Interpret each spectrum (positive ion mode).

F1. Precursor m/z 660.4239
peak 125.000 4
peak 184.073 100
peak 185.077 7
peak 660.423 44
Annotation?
Ion formula probably C34H63NO9P+. Likely class: Glycerophospholipids. A better scan would help confirm this. Eluted at 547 s.
Annotated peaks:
  125.000 C2H6O4P+
  184.073 C5H15NO4P+
  660.423 C34H63NO9P+ precursor

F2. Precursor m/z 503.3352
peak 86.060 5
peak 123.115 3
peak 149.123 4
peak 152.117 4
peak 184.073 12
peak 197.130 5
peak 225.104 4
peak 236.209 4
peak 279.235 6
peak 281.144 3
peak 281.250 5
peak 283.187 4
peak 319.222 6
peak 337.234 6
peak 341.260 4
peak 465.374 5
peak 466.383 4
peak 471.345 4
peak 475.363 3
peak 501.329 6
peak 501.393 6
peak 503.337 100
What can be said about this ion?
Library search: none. No confident formula. Small ions: 86.060 C4H8NO+. Eluted at 548 s.

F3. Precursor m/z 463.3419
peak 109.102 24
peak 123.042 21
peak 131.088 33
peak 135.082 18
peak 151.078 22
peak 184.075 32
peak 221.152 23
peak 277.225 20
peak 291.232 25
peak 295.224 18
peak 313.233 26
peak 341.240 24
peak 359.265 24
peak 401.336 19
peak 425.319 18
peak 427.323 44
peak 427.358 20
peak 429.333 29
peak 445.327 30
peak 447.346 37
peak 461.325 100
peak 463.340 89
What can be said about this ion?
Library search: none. Tentative formulas, best first: C28H47O5+ 0.11. Eluted at 551 s.

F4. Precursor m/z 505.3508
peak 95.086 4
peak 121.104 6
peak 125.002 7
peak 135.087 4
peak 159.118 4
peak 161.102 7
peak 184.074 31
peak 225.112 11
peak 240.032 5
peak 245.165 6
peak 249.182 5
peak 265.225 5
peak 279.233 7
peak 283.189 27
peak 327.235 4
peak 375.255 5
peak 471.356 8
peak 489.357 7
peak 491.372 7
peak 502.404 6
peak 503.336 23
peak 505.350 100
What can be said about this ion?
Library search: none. No confident formula. Small ions: 95.086 C7H11+. Eluted at 552 s.

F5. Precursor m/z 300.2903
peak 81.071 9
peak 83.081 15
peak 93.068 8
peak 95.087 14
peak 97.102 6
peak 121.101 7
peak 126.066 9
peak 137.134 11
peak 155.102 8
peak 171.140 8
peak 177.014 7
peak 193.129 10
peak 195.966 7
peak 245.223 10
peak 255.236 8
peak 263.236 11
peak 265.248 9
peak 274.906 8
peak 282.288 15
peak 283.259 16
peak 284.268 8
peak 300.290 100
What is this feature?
Ion formula probably C18H38NO2+. Eluted at 555 s.

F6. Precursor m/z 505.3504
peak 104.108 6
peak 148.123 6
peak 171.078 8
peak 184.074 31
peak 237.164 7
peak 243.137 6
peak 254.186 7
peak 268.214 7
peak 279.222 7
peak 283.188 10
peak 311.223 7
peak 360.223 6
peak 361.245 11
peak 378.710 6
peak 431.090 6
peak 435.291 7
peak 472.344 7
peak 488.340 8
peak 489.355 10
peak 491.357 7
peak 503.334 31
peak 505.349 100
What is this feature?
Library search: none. No confident formula. Small ions: 104.108 C5H14NO+. Eluted at 555 s.

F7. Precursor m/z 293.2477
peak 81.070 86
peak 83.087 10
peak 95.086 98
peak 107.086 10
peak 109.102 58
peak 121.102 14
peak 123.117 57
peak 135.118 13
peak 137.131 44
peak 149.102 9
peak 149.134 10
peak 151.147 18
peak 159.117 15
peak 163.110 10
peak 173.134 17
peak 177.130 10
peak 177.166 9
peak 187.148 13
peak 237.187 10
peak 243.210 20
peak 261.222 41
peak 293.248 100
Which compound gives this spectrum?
Tentatively the lipid FA 18:3 methyl ester (C19H32O2, [M+H]+). Eluted at 555 s.
Annotated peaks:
  81.070 C6H9+
  95.086 C7H11+
  107.086 C8H11+
  109.102 C8H13+
  121.102 C9H13+
  123.117 C9H15+
  135.118 C10H15+
  149.134 C11H17+
  151.147 C11H19+
  159.117 C12H15+
  261.222 C18H29O+ (CH4O lost)
  293.248 C19H33O2+ precursor

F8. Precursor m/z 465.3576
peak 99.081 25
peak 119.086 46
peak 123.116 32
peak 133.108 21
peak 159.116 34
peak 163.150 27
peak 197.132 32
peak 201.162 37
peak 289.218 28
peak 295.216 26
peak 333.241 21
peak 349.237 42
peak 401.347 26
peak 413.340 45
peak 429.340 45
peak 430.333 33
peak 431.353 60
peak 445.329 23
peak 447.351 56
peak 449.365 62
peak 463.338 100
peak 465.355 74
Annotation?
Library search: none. No confident formula. Small ions: 119.086 C9H11+. Eluted at 556 s.

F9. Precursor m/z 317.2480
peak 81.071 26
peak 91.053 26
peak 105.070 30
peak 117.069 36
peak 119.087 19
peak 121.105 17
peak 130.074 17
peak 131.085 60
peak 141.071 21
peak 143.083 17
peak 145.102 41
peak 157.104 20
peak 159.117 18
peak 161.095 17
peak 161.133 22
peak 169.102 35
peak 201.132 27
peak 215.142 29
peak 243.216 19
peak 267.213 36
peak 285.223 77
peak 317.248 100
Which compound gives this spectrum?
Composition C21H33O2+; not identified further. A better scan would help confirm this. Eluted at 557 s.
Annotated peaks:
  81.071 C6H9+
  91.053 C7H7+
  105.070 C8H9+
  119.087 C9H11+
  131.085 C10H11+
  141.071 C11H9+
  145.102 C11H13+
  159.117 C12H15+
  161.133 C12H17+
  169.102 C13H13+
  285.223 C20H29O+ (CH4O lost)
  317.248 C21H33O2+ precursor
Chance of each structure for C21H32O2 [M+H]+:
  Norboletone, CCC1(O)CCC2C3CCC4=CC(=O)CCC4C3CCC21CC, p=0.09
  COC1CCC2C3CCC4CC(=O)C(C)=CC4(C)C3CCC12C, p=0.05
  pregn-20-yne-3,17-diol, (3alpha,5beta,17alpha)-, C#CC1(O)CCC2C3CCC4CC(O)CCC4(C)C3CCC21C, p=0.04
  not listed, p=0.82

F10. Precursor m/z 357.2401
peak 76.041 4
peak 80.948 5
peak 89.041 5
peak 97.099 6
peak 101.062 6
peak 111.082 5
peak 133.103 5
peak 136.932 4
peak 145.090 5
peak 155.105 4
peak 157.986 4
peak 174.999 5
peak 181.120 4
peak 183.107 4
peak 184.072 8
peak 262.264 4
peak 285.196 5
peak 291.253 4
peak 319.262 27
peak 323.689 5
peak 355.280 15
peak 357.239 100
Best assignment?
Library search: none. No confident formula. Eluted at 557 s.

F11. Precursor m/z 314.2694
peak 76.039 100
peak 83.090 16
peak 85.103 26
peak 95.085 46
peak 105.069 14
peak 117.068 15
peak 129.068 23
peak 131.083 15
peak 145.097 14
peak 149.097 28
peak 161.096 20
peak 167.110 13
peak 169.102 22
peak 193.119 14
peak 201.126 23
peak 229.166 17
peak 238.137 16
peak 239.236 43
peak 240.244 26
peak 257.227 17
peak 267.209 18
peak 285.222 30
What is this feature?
Tentatively N-palmitoylglycine, CCCCCCCCCCCCCCCC(=O)NCC(=O)O or a related isomer (C18H35NO3, [M+H]+). Much of the strong signal is not assigned to this ion. Eluted at 557 s.

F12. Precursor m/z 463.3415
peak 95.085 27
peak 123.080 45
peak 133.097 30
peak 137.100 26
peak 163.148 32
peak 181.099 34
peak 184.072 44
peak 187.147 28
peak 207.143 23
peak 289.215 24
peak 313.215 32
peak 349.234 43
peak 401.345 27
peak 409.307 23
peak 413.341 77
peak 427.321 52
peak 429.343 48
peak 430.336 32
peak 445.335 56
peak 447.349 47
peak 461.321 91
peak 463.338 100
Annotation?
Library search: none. No confident formula. Mass differences fit 2 H2O to 427.321. Small ions: 163.148 C12H19+, 133.097 C5H13N2O2+. Eluted at 557 s.

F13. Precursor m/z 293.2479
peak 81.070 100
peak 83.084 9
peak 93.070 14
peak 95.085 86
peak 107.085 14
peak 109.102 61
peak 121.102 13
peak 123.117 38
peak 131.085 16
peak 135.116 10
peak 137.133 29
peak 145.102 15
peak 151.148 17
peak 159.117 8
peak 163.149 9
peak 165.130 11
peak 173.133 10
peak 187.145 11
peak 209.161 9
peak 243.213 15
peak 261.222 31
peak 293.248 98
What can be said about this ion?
Tentatively the lipid FA 18:3 methyl ester (C19H32O2, [M+H]+). Eluted at 558 s.
Annotated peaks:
  81.070 C6H9+
  93.070 C7H9+
  95.085 C7H11+
  107.085 C8H11+
  109.102 C8H13+
  121.102 C9H13+
  123.117 C9H15+
  131.085 C10H11+
  135.116 C10H15+
  137.133 C10H17+
  145.102 C11H13+
  151.148 C11H19+
  159.117 C12H15+
  261.222 C18H29O+ (CH4O lost)
  293.248 C19H33O2+ precursor

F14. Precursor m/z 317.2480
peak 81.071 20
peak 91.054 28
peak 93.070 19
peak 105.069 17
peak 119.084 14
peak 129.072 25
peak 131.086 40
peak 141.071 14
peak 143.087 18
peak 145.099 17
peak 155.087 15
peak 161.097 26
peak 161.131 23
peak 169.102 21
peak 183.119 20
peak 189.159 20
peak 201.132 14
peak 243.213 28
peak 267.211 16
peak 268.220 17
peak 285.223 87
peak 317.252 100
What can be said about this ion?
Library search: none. No confident formula. Small ions: 131.086 C10H11+, 105.069 C8H9+, 93.070 C7H9+, 91.054 C7H7+. Eluted at 558 s.

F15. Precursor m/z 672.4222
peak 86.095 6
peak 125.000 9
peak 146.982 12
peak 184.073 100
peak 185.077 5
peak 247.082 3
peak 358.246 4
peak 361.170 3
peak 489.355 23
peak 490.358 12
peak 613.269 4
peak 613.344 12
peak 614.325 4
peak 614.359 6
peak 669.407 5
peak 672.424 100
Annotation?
Ion formula probably C33H64NNaO9P+. Eluted at 558 s.
Annotated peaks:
  146.982 C2H5NaO4P+
  489.355 C28H50NaO5+
  672.424 C33H64NNaO9P+ precursor

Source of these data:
Organism: Homo sapiens
Acquired on: maXis 4G
Preparation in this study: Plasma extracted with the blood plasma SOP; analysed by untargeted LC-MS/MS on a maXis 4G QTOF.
Clinical group: healthy
Material: blood plasma
Project: Nobel twin study blood plasma
Tags: blood, serum, twins, NAFLD, Cirrhosis
Accession: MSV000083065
